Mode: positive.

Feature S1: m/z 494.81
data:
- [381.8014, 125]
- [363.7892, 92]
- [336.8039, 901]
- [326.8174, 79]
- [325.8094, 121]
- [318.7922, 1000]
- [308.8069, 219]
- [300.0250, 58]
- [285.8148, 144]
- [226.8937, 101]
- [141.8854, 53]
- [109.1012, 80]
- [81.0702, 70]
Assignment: Likely inorganic or metal-containing ion. RT = 9.8 min

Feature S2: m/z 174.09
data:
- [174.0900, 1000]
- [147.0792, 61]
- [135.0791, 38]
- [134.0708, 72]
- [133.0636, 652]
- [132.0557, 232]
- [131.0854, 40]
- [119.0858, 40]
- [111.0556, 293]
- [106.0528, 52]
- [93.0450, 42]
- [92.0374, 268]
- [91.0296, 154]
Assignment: By mass alone: 134.0708 C7H8N3+, 132.0557 C7H6N3+, 131.0854 C10H11+, 119.0858 C9H11+. RT = 9.8 min

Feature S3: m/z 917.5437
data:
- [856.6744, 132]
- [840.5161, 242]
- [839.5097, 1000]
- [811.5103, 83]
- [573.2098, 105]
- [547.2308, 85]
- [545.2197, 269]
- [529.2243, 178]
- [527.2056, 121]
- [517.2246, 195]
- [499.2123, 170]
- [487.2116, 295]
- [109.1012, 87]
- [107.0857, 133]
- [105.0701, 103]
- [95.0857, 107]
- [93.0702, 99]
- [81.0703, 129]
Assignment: By mass alone: 109.1012 C8H13+, 107.0857 C8H11+, 105.0701 C8H9+, 95.0857 C7H11+, 93.0702 C7H9+, 81.0703 C6H9+. RT = 9.7 min

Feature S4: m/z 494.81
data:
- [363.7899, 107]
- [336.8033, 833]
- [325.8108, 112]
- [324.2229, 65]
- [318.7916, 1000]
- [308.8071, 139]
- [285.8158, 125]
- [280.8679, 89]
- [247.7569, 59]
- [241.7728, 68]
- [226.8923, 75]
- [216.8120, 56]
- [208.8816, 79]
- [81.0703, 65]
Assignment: Likely inorganic or metal-containing ion. RT = 9.9 min

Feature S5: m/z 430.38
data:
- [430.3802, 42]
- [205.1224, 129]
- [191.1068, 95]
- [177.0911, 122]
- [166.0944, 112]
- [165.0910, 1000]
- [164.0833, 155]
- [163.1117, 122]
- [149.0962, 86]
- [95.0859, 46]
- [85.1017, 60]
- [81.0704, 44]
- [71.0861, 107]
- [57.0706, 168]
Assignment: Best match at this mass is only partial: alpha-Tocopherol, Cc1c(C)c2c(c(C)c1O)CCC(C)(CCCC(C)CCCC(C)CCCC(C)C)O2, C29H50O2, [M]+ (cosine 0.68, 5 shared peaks). By mass alone: 85.1017 C6H13+, 71.0861 C5H11+, 57.0706 C4H9+. RT = 9.7 min

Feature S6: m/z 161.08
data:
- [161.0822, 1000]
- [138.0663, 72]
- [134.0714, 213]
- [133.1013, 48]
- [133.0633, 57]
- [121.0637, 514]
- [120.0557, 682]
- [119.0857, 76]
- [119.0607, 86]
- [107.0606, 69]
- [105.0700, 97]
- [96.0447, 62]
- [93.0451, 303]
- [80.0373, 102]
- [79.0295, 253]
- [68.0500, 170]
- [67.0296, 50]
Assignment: By mass alone: 107.0606 C6H7N2+, 96.0447 C5H6NO+, 93.0451 C5H5N2+, 79.0295 C4H3N2+, 68.0500 C4H6N+, 67.0296 C3H3N2+. RT = 9.7 min

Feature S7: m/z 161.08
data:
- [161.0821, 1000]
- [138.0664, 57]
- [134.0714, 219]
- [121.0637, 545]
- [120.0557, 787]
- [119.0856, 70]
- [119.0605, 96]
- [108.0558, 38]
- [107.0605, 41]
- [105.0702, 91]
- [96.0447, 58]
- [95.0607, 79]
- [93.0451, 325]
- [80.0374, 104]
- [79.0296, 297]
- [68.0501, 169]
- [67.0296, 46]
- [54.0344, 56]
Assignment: By mass alone: 107.0605 C6H7N2+, 96.0447 C5H6NO+, 95.0607 C5H7N2+, 93.0451 C5H5N2+, 79.0296 C4H3N2+, 68.0501 C4H6N+, 67.0296 C3H3N2+, 54.0344 C3H4N+. RT = 9.7 min

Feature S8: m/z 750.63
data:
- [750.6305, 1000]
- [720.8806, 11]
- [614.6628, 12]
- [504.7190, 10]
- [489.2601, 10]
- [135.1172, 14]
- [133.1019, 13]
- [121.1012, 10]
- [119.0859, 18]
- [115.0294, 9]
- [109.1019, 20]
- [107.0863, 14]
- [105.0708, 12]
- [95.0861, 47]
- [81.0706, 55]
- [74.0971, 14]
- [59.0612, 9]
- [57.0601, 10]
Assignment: By mass alone: 119.0859 C9H11+, 109.1019 C8H13+, 107.0863 C8H11+, 105.0708 C8H9+, 95.0861 C7H11+, 81.0706 C6H9+, 74.0971 C4H12N+, 59.0612 C2H7N2+. RT = 9.7 min

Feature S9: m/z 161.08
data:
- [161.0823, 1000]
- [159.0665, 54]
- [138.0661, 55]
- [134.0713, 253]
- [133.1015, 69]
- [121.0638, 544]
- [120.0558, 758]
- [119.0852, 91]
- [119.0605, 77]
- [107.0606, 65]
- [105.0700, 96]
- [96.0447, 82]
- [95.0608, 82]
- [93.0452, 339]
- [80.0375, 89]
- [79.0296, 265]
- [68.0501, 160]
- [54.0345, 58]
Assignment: By mass alone: 107.0606 C6H7N2+, 96.0447 C5H6NO+, 95.0608 C5H7N2+, 93.0452 C5H5N2+, 79.0296 C4H3N2+, 68.0501 C4H6N+, 54.0345 C3H4N+. RT = 9.9 min

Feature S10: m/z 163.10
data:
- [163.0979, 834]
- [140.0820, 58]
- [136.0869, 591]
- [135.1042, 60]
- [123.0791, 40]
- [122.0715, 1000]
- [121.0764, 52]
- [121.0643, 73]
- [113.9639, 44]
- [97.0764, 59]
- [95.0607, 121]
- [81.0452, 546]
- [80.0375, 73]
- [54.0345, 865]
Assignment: By mass alone: 122.0715 C6H8N3+, 121.0764 C7H9N2+, 95.0607 C5H7N2+, 81.0452 C4H5N2+, 54.0345 C3H4N+. RT = 9.7 min

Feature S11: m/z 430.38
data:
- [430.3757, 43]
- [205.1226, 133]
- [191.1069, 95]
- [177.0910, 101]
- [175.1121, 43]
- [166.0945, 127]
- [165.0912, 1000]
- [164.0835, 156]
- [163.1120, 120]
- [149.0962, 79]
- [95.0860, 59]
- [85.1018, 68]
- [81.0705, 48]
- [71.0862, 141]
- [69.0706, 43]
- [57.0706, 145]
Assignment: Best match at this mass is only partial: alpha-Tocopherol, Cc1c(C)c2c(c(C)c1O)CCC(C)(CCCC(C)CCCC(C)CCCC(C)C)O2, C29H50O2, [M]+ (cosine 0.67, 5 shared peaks). By mass alone: 163.1120 C11H15O+, 95.0860 C7H11+, 85.1018 C6H13+, 71.0862 C5H11+, 57.0706 C4H9+. RT = 9.9 min

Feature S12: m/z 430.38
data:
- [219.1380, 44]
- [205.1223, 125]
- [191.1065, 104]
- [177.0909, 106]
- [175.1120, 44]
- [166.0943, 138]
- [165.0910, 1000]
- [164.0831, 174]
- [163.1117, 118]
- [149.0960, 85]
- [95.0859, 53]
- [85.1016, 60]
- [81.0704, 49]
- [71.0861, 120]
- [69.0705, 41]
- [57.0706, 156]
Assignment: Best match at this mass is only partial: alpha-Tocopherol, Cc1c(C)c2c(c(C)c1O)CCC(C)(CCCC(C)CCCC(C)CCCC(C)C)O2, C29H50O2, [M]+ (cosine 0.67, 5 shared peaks). By mass alone: 95.0859 C7H11+, 85.1016 C6H13+, 71.0861 C5H11+, 57.0706 C4H9+. RT = 9.7 min

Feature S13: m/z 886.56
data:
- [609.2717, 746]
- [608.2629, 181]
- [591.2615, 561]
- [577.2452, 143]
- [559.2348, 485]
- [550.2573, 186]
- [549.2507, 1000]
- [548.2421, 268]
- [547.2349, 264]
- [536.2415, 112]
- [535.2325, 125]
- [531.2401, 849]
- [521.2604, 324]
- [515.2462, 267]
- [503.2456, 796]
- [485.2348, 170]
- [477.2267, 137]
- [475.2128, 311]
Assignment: Best ion formula, uncertain: C55H73N4O6+. Likely class: Tetrapyrroles and derivatives. The selected precursor is its M+1 isotope peak. RT = 9.8 min

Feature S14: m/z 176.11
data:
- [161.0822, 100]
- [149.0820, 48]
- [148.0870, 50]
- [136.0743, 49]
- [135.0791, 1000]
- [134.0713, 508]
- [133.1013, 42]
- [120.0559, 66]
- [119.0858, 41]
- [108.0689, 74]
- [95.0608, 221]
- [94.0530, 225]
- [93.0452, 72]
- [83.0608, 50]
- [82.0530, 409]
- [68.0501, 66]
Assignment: Unassigned. RT = 9.9 min

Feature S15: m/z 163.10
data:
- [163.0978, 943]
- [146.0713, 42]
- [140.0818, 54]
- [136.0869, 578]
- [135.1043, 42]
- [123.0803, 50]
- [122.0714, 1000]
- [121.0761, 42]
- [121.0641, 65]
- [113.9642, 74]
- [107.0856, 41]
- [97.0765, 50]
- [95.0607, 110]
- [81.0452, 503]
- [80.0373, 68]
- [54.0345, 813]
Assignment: By mass alone: 95.0607 C5H7N2+, 81.0452 C4H5N2+, 54.0345 C3H4N+. RT = 9.8 min

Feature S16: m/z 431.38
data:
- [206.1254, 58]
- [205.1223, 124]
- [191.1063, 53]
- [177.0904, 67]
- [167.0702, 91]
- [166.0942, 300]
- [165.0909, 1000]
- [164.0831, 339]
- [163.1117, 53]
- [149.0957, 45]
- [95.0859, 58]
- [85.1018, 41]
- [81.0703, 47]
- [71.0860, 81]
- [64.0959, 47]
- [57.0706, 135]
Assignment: By mass alone: 95.0859 C7H11+, 71.0860 C5H11+, 57.0706 C4H9+. RT = 9.7 min

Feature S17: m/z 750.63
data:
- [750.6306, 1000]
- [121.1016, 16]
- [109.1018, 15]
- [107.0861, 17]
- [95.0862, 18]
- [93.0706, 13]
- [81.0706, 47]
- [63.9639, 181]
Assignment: By mass alone: 109.1018 C8H13+, 107.0861 C8H11+, 95.0862 C7H11+, 93.0706 C7H9+, 81.0706 C6H9+. RT = 9.8 min

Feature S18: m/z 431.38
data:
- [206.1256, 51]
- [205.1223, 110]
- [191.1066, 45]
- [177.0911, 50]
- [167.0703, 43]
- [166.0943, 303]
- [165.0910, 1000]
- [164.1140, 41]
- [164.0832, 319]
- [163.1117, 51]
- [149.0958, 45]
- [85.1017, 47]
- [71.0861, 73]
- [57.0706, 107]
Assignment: By mass alone: 71.0861 C5H11+, 57.0706 C4H9+. RT = 9.7 min

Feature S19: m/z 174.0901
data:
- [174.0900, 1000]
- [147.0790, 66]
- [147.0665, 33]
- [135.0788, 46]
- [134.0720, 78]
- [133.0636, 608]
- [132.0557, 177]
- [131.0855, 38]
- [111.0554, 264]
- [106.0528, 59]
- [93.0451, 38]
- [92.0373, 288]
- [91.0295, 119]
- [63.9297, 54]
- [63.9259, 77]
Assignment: By mass alone: 132.0557 C7H6N3+, 131.0855 C10H11+. RT = 9.8 min

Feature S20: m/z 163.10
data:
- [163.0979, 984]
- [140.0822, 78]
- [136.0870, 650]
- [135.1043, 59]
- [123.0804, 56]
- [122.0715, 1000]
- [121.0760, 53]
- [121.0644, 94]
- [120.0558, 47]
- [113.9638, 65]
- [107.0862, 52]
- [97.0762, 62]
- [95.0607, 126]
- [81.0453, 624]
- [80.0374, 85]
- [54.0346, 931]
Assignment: By mass alone: 122.0715 C6H8N3+, 107.0862 C8H11+, 95.0607 C5H7N2+, 81.0453 C4H5N2+, 54.0346 C3H4N+. RT = 9.8 min

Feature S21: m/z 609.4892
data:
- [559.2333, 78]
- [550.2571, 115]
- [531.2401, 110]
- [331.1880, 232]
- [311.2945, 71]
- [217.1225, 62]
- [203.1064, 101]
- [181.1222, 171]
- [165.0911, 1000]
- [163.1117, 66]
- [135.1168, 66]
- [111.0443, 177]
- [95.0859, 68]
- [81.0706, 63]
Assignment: By mass alone: 111.0443 C6H7O2+, 95.0859 C7H11+, 81.0706 C6H9+. RT = 9.8 min

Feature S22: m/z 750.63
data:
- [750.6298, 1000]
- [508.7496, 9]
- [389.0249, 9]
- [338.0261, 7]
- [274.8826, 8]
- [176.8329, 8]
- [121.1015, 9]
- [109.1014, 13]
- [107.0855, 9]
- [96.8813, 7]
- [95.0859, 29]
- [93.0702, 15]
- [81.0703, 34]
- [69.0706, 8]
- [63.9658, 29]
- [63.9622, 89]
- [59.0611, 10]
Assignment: By mass alone: 109.1014 C8H13+, 107.0855 C8H11+, 95.0859 C7H11+, 93.0702 C7H9+, 81.0703 C6H9+, 69.0706 C5H9+, 59.0611 C2H7N2+. RT = 9.7 min

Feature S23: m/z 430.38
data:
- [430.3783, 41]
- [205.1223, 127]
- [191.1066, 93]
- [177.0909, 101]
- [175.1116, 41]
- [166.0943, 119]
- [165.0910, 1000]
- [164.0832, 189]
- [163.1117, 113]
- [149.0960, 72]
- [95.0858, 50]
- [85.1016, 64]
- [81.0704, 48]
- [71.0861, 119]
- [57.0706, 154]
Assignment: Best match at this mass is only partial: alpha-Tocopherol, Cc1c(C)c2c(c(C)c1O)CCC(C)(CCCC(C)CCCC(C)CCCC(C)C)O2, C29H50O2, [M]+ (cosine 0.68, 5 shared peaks). By mass alone: 95.0858 C7H11+, 85.1016 C6H13+, 71.0861 C5H11+, 57.0706 C4H9+. RT = 9.8 min

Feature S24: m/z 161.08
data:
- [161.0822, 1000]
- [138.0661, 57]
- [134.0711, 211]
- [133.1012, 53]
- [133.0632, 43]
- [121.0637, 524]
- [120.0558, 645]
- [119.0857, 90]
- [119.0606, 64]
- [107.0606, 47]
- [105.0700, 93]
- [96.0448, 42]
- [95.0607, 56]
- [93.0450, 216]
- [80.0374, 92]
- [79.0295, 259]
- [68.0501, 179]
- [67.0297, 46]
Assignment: By mass alone: 107.0606 C6H7N2+, 96.0448 C5H6NO+, 95.0607 C5H7N2+, 93.0450 C5H5N2+, 79.0295 C4H3N2+, 68.0501 C4H6N+, 67.0297 C3H3N2+. RT = 9.8 min

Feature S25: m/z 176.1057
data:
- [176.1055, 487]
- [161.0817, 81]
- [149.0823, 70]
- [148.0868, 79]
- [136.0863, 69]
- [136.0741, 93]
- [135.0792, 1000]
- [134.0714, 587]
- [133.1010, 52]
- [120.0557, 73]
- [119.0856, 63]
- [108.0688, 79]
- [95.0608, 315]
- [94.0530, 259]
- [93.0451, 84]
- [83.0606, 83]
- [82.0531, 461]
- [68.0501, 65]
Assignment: By mass alone: 148.0868 C8H10N3+, 134.0714 C7H8N3+, 120.0557 C6H6N3+, 119.0856 C9H11+, 68.0501 C4H6N+. RT = 9.7 min

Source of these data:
Organism: Euphorbiaceae
MS platform: Q-Exactive Plus
Preparation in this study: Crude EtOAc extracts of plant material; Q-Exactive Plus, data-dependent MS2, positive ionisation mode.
Sample metadata: method: Q-Exactive Plus, ddMS2, positive mode; setting: New Caledonia; material: plant crude extract; extract: ethyl acetate
Title: New Caledonian Euphorbiaceae part1
